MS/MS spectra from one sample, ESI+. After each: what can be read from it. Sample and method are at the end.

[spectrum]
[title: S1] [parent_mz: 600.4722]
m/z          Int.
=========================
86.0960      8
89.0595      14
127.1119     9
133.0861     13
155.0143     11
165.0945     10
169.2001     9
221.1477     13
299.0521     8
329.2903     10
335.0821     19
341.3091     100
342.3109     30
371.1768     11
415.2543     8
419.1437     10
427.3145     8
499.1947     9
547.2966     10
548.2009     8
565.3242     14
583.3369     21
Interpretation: Small ions: 89.0595 C4H9O2+, 86.0960 C5H12N+. No confident formula. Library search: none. tR 380 s.

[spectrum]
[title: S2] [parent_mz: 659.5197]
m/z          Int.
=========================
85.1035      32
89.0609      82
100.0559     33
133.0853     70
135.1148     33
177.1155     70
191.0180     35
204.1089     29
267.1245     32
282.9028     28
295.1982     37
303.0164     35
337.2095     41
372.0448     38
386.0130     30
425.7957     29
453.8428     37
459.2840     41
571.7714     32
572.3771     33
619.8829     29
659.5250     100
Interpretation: Best ion formula, uncertain: C39H72NaO6+. The call may need more than this one scan. Some main peaks are unassigned, so the spectrum may be mixed. tR 399 s.

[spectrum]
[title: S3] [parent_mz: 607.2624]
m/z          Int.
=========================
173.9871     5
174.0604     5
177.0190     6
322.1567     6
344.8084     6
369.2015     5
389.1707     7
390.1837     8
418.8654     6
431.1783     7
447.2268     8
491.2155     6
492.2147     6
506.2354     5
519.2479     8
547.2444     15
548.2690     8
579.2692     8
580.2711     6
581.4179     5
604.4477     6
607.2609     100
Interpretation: Mass differences fit CO to 579.2692, C2H4O2 to 547.2444. No confident formula. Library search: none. tR 406 s.

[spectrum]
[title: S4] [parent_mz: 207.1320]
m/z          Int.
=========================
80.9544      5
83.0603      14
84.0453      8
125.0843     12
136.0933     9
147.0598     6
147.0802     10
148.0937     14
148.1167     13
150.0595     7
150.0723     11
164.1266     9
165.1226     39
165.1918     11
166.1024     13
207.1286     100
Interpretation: Mass differences fit HNCO to 164.1266. Small ions: 165.1226 C6H17N2O3+. No confident formula. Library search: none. tR 506 s.

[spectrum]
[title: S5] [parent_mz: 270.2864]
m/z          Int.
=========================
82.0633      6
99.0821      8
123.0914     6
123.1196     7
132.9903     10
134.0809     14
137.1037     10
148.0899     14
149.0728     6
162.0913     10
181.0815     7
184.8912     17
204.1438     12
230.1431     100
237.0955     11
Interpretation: No confident formula. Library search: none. tR 543 s.

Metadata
Sample origin: Homo sapiens
MS platform: impact
Study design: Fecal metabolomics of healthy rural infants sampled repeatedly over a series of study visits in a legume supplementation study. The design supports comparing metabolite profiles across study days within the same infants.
Time: day 6
Method: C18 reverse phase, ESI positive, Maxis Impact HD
Material: feces
Extract: ethanol-water (9:1)
Clinical group: healthy
Title: Malawi Legume Study
